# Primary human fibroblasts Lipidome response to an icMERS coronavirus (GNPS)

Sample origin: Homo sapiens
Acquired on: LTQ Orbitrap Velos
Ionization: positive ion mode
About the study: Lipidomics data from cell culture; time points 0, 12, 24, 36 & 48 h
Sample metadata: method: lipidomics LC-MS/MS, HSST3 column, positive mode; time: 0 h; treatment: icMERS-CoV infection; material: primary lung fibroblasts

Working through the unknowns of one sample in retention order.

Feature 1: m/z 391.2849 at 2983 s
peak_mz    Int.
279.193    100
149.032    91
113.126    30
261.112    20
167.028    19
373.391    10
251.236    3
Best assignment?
Ion formula probably C24H39O4+. Some main peaks are unassigned, so the spectrum may be mixed.

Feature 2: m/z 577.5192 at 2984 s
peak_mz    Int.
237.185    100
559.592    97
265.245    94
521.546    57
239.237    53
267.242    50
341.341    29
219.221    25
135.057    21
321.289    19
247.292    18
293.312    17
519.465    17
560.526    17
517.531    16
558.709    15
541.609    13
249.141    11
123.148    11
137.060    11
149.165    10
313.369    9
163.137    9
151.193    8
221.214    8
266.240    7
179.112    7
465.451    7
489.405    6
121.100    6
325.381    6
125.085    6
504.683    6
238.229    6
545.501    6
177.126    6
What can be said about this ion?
Ion formula probably C37H69O4+.

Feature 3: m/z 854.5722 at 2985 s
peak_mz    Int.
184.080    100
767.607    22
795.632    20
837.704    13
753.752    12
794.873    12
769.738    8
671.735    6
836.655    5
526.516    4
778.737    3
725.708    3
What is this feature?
Ion formula probably C50H81NO8P+. A better scan would help confirm this. Some main peaks are unassigned, so the spectrum may be mixed.

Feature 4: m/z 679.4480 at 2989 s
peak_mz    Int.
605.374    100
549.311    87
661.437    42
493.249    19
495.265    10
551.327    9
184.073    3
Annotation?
Formula candidates: C42H64O5P+ 0.29. Mass differences fit H2O to 661.437.

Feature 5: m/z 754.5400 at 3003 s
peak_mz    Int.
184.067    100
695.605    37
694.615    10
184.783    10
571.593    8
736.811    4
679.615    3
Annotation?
Ion formula probably C42H77NO8P+. Some main peaks are unassigned, so the spectrum may be mixed.

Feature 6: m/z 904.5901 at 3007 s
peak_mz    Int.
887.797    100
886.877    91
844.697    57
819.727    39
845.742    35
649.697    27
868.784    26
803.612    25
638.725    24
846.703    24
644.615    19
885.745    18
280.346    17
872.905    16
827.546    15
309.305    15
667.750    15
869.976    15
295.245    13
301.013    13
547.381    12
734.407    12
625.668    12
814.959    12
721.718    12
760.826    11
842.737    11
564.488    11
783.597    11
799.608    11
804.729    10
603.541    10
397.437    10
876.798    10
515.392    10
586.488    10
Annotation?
Ion formula probably C47H87NO13P+. Some main peaks are unassigned, so the spectrum may be mixed.

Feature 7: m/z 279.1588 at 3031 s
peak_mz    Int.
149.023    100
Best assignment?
[M+H]+ of C16H22O4; a weak lead is Dibutyl phthalate, CCCCOC(=O)c1ccccc1C(=O)OCCCC or something close to it. Class: Benzene and substituted derivatives.
Ranked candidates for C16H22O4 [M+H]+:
- Dibutyl phthalate, CCCCOC(=O)c1ccccc1C(=O)OCCCC: 0.52
- Diisobutyl phthalate, CC(C)COC(=O)c1ccccc1C(=O)OCC(C)C: 0.07
- MEHP, CCCCC(CC)COC(=O)c1ccccc1C(=O)O: 0.05
- none of these: 0.36
Fragment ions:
- 149.023 = C8H5O3+

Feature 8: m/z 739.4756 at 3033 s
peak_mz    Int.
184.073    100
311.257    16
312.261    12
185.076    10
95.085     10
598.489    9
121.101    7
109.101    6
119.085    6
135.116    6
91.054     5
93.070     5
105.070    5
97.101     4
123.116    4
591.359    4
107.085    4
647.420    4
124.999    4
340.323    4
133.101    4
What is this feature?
By mass alone: 135.116 C10H15+, 121.101 C9H13+, 119.085 C9H11+, 109.101 C8H13+, 105.070 C8H9+, 95.085 C7H11+, 93.070 C7H9+, 91.054 C7H7+.

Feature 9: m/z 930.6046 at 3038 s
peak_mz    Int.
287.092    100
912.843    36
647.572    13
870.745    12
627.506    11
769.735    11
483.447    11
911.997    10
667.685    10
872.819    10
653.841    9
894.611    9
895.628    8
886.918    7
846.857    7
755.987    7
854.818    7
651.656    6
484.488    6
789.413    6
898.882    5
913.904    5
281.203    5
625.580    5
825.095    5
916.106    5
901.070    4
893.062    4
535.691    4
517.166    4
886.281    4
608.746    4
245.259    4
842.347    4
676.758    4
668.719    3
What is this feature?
Ion formula probably C49H89NO13P+. Another ion of the same compound would help confirm this.
Fragment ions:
- 287.092 = C16H15O5+
- 484.488 = C34H62N+

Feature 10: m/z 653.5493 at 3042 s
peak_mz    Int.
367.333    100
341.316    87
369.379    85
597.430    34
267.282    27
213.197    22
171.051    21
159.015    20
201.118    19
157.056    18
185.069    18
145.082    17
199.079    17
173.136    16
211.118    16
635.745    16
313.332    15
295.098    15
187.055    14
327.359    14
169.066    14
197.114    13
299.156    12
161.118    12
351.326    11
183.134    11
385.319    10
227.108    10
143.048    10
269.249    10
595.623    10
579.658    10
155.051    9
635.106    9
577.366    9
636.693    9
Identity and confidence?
Composition C43H73O4+; not identified further. A better scan would help confirm this.

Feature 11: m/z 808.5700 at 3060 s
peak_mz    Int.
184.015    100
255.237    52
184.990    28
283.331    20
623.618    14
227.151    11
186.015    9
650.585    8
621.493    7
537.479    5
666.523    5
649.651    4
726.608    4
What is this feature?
[M+H]+ of C42H82NO11P; a weak lead is CCCCCCCCCCCCCCCC(=O)OCC(COP(=O)([O-])OCC[N+](C)(C)C)OC(=O)CCCCCCCC1OOC(CCCCCCCC)O1 or something close to it. Class: Glycerophospholipids. A better scan would help confirm this.
Fragment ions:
- 184.015 = C7H7NO3P+
- 186.015 = C3H9NO6P+
- 666.523 = C39H73NO5P+

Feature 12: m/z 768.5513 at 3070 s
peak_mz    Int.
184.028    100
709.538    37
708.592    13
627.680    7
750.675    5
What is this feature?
Ion formula probably C43H79NO8P+. A better scan would help confirm this.
Fragment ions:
- 184.028 = C8H9O3P+•
- 709.538 = C41H76NO6P+•

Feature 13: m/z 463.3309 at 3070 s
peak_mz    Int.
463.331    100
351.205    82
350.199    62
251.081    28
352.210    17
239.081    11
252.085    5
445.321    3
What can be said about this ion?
[M+H]+ of C30H42N2O2; a weak lead is 1,4-bis(octylamino)anthracene-9,10-dione, CCCCCCCCNc1ccc(NCCCCCCCC)c2c1C(=O)c1ccccc1C2=O or something close to it.
Ranked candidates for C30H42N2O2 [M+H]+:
- 1,4-bis(octylamino)anthracene-9,10-dione, CCCCCCCCNc1ccc(NCCCCCCCC)c2c1C(=O)c1ccccc1C2=O: 0.20
- 1,4-bis(2-ethylhexylamino)anthracene-9,10-dione, CCCCC(CC)CNc1ccc(NCC(CC)CCCC)c2c1C(=O)c1ccccc1C2=O: 0.20
- none of these: 0.60
Fragment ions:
- 239.081 = C14H11N2O2+
- 251.081 = C15H11N2O2+
- 350.199 = C22H26N2O2+•
- 351.205 = C22H27N2O2+
- 463.331 = precursor

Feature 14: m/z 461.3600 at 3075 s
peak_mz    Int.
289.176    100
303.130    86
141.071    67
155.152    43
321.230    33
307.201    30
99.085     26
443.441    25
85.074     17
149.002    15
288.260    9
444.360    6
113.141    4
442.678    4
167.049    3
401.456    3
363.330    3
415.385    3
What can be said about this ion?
Composition C29H49O4+; not identified further. A better scan would help confirm this. Some main peaks are unassigned, so the spectrum may be mixed.

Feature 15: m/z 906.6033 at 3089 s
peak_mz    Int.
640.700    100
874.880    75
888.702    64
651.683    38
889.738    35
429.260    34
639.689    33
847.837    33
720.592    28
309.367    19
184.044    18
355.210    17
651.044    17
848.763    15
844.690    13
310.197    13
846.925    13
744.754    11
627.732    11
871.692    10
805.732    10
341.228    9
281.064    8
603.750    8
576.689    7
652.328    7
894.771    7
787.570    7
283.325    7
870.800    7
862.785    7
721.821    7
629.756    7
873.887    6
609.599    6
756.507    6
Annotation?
Ion formula probably C47H89NO13P+. Another ion of the same compound would help confirm this. Some main peaks are unassigned, so the spectrum may be mixed.

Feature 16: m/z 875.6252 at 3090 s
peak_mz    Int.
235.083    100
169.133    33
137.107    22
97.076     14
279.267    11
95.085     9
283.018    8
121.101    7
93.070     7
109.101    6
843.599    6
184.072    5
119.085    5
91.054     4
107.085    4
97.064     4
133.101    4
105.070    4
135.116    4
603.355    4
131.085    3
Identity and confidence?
By mass alone: 137.107 C8H13N2+, 121.101 C9H13+, 109.101 C8H13+, 97.076 C5H9N2+, 95.085 C7H11+, 93.070 C7H9+.
